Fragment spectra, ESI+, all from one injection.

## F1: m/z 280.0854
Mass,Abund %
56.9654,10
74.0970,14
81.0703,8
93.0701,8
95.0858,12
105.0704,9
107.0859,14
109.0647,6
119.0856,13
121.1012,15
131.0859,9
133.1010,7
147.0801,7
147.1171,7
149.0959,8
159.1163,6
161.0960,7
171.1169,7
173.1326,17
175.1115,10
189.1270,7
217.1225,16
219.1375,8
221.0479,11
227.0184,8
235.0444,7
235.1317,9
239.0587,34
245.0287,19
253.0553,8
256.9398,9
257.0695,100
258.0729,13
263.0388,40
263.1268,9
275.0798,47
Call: Low-mass fragments fit 161.0960 C11H13O+, 149.0959 C10H13O+, 147.1171 C11H15+, 131.0859 C10H11+, 119.0856 C9H11+, 109.0647 C7H9O+, 107.0859 C8H11+, 105.0704 C8H9+, 95.0858 C7H11+, 93.0701 C7H9+, 81.0703 C6H9+, 74.0970 C4H12N+. Eluted at 4.1 min.

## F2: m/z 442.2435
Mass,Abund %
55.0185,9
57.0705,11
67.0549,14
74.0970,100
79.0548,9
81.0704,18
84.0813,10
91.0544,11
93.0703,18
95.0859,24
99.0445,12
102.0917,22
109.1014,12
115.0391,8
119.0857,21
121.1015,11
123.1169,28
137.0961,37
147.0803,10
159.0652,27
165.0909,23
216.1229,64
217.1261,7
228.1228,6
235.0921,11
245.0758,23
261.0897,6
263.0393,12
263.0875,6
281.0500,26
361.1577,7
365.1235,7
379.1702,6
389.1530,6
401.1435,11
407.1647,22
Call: Low-mass fragments fit 159.0652 C7H11O4+, 147.0803 C10H11O+, 137.0961 C9H13O+, 123.1169 C9H15+, 119.0857 C9H11+, 115.0391 C5H7O3+, 109.1014 C8H13+, 102.0917 C5H12NO+, 99.0445 C5H7O2+, 95.0859 C7H11+, 93.0703 C7H9+, 91.0544 C7H7+, 84.0813 C5H10N+, 81.0704 C6H9+, 79.0548 C6H7+, 74.0970 C4H12N+. Eluted at 4.0 min.

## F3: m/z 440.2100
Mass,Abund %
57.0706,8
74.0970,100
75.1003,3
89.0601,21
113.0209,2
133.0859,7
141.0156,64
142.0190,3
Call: Low-mass fragments fit 89.0601 C4H9O2+, 74.0970 C4H12N+. Eluted at 4.1 min.

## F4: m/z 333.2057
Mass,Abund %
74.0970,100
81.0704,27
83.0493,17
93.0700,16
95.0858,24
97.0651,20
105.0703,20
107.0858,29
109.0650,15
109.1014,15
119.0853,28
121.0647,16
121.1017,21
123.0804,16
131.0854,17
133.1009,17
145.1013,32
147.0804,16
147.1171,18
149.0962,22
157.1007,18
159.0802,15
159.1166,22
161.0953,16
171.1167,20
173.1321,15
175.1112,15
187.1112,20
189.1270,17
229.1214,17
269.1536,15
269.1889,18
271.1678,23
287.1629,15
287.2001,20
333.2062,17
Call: Ion C20H29O4+, likely [M+H]+ of C20H28O4; structure open. (p = 0.82). Eluted at 4.2 min.
Fragment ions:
  333.2062: C20H29O4+ (precursor)
  269.1536: C18H21O2+ (loss of C2H8O2)
  189.1270: C13H17O+ (loss of C7H12O3)
  187.1112: C13H15O+ (loss of C7H14O3)
  175.1112: C12H15O+ (loss of C8H14O3)
  173.1321: C13H17+ (loss of C7H12O4)
  171.1167: C13H15+ (loss of C7H14O4)
  159.1166: C12H15+ (loss of C8H14O4)
  159.0802: C11H11O+ (loss of C9H18O3)
  157.1007: C12H13+ (loss of C8H16O4)
  149.0962: C10H13O+ (loss of C10H16O3)
  147.1171: C11H15+ (loss of C9H14O4)
  147.0804: C10H11O+ (loss of C10H18O3)
  145.1013: C11H13+ (loss of C9H16O4)
  131.0854: C10H11+
  123.0804: C8H11O+
  121.0647: C8H9O+
  119.0853: C9H11+
  109.1014: C8H13+
  109.0650: C7H9O+
  107.0858: C8H11+
  105.0703: C8H9+
  97.0651: C6H9O+
  95.0858: C7H11+
  93.0700: C7H9+
  83.0493: C5H7O+
  81.0704: C6H9+

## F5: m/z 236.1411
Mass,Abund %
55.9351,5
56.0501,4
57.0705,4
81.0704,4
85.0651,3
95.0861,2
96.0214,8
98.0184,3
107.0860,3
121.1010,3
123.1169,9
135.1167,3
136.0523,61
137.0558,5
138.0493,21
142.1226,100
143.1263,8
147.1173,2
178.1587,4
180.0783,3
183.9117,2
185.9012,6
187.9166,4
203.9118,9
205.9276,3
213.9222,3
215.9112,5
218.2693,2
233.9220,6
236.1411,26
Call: Tentative composition C11H23ClNO2+. A better scan would help confirm this. (p = 0.71). Eluted at 4.1 min.
Fragment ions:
  236.1411: C11H23ClNO2+ (precursor)
  142.1226: C8H16NO+ (loss of C3H7ClO)
  136.0523: C5H11ClNO+ (loss of C6H12O)
  123.1169: C9H15+ (loss of C2H8ClNO2)
  96.0214: C2H7ClNO+ (loss of C9H16O)
  57.0705: C4H9+ (loss of C7H14ClNO2)
Structure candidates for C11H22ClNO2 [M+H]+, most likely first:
  CC1(C)CC(O)CC(C)(C)N1OCCCl (in silico), p=0.12
  none of these, p=0.88

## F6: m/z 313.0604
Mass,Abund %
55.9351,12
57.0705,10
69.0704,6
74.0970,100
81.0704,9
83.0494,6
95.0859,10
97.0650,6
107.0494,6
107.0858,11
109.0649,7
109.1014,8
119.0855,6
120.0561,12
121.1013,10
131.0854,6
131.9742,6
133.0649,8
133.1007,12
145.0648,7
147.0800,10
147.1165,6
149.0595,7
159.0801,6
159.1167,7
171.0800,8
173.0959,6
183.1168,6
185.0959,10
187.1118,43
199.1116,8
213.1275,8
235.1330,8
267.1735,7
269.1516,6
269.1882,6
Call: Low-mass fragments fit 145.0648 C10H9O+, 120.0561 C6H6N3+, 119.0855 C9H11+, 109.1014 C8H13+, 109.0649 C7H9O+, 107.0858 C8H11+, 107.0494 C7H7O+, 97.0650 C6H9O+, 95.0859 C7H11+, 83.0494 C5H7O+, 81.0704 C6H9+, 74.0970 C4H12N+, 69.0704 C5H9+. Eluted at 4.1 min.

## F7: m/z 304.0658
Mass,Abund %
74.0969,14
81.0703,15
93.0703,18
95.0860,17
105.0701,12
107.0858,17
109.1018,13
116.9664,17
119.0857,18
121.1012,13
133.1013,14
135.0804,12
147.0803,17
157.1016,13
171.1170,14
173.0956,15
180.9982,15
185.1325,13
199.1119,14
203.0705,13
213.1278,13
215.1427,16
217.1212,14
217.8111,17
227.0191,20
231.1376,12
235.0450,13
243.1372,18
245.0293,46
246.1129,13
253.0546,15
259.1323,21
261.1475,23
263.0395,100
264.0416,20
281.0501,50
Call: Low-mass fragments fit 157.1016 C12H13+, 119.0857 C9H11+, 107.0858 C8H11+, 105.0701 C8H9+, 95.0860 C7H11+, 93.0703 C7H9+, 81.0703 C6H9+, 74.0969 C4H12N+. Eluted at 4.0 min.

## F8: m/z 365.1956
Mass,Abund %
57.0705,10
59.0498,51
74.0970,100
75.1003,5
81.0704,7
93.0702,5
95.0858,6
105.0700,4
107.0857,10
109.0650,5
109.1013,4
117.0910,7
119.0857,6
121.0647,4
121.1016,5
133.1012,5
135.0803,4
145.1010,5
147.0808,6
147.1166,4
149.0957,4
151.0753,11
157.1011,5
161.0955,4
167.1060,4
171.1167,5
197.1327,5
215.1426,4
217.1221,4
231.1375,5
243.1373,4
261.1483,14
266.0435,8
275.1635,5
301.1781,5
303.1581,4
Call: Ion C20H29O6+, likely [M+H]+ of C20H28O6; structure open. Much of the strong signal is not assigned to this ion. Eluted at 4.1 min.

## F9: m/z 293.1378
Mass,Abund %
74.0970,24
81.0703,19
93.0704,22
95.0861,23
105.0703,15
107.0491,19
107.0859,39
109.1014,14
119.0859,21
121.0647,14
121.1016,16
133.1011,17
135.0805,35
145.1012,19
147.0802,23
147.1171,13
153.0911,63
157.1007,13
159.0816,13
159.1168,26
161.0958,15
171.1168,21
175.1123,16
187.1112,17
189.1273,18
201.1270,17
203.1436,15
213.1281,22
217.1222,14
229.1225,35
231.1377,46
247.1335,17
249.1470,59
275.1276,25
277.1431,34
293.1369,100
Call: Precursor loses H2O to 275.1276, CH2O2 to 247.1335, CH2O2 + H2O to 229.1225, C6H10O4 to 147.0802. Low-mass fragments fit 171.1168 C13H15+, 159.1168 C12H15+, 147.1171 C11H15+, 145.1012 C11H13+, 135.0805 C9H11O+, 121.0647 C8H9O+, 119.0859 C9H11+, 109.1014 C8H13+, 107.0859 C8H11+, 107.0491 C7H7O+, 105.0703 C8H9+, 95.0861 C7H11+, 93.0704 C7H9+, 81.0703 C6H9+, 74.0970 C4H12N+. Eluted at 4.2 min.

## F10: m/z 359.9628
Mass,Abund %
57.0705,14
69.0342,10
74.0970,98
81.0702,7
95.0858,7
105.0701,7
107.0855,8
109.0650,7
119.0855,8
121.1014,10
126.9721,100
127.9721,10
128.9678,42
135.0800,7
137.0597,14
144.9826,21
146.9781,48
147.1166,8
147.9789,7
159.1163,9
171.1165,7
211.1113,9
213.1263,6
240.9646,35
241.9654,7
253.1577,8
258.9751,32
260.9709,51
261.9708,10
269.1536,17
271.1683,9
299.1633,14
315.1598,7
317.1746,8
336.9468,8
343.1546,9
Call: Reads as inorganic or metal-containing ion. (p = 0.80). Eluted at 4.2 min.

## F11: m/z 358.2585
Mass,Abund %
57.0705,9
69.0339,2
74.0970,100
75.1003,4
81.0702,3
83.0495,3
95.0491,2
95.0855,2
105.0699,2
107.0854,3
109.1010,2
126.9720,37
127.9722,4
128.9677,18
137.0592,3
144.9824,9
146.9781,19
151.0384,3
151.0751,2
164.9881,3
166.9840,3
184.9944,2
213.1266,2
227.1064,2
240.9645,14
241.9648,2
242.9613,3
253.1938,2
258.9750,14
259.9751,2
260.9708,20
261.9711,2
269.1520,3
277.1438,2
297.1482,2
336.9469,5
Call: Tentative composition C19H36NO5+. Much of the strong signal is not assigned to this ion. Eluted at 4.2 min.

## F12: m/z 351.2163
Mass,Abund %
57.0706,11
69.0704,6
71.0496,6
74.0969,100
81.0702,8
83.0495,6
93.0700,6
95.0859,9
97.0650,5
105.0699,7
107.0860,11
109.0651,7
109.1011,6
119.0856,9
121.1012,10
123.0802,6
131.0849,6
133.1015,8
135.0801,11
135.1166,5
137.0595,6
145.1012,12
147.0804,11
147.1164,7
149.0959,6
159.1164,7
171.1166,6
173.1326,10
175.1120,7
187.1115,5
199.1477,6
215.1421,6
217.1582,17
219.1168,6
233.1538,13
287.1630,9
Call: Ion C20H31O5+, likely [M+H]+ of C20H30O5; structure open. Much of the strong signal is not assigned to this ion. Eluted at 4.2 min.

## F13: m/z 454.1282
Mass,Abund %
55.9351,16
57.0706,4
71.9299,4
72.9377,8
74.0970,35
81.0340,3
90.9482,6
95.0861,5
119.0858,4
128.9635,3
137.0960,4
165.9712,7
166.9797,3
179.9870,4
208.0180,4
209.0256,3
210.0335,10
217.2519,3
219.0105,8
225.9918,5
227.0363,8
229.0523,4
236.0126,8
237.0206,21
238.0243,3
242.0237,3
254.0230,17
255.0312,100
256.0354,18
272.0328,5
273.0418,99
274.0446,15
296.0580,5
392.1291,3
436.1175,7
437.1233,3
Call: Ranked ion formulas (unconfirmed): C19H24N3O8S+ (85% of fragment height). Low-mass fragments fit 95.0861 C7H11+, 74.0970 C4H12N+. Eluted at 4.1 min.

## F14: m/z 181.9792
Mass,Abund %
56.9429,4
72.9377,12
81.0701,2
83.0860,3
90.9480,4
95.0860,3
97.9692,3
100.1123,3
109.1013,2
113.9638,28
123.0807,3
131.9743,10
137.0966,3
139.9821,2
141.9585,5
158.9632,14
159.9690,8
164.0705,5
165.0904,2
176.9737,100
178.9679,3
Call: Reads as inorganic or metal-containing ion. (p = 0.80). Eluted at 4.2 min.

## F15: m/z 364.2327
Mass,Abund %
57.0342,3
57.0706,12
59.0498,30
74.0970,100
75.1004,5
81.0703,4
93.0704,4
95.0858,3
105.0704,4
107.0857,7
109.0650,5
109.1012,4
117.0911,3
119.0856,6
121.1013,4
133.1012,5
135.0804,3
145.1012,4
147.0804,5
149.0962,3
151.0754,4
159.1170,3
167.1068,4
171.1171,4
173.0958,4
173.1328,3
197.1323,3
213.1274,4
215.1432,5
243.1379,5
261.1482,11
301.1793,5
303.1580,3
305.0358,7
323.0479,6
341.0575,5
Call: Tentative composition C17H34NO7+. (p = 0.54). Eluted at 4.1 min.
Fragment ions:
  261.1482: C16H21O3+ (loss of CH13NO4)
  215.1432: C15H19O+ (loss of C2H15NO6)
  147.0804: C10H11O+
  145.1012: C11H13+
  119.0856: C9H11+
  109.0650: C7H9O+
  107.0857: C8H11+
  105.0704: C8H9+
  93.0704: C7H9+
  74.0970: C4H12N+
  59.0498: C3H7O+
  57.0706: C4H9+

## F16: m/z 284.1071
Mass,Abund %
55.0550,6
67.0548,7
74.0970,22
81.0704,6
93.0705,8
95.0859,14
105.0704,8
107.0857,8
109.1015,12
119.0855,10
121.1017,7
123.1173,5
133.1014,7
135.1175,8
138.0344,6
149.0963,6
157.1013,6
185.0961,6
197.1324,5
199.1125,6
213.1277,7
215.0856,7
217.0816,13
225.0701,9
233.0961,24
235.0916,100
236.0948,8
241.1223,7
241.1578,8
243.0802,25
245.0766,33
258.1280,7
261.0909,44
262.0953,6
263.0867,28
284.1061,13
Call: Low-mass fragments fit 149.0963 C10H13O+, 135.1175 C10H15+, 123.1173 C9H15+, 119.0855 C9H11+, 109.1015 C8H13+, 107.0857 C8H11+, 105.0704 C8H9+, 95.0859 C7H11+, 93.0705 C7H9+, 81.0704 C6H9+, 74.0970 C4H12N+, 67.0548 C5H7+. Eluted at 4.0 min.

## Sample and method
Source given for the study: environmental samples
Mass spectrometer: Q Exactive HF
Study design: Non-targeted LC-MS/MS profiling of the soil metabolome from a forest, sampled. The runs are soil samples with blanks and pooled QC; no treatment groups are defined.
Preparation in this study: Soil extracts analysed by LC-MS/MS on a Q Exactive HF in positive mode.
This injection: method: positive mode LC-MS/MS, Q Exactive HF; material: forest soil; setting: forest
Study: Tuebingen Forest Soil Meta-Metabolome
Tags: Soil, Meta-Metabolome
Accession: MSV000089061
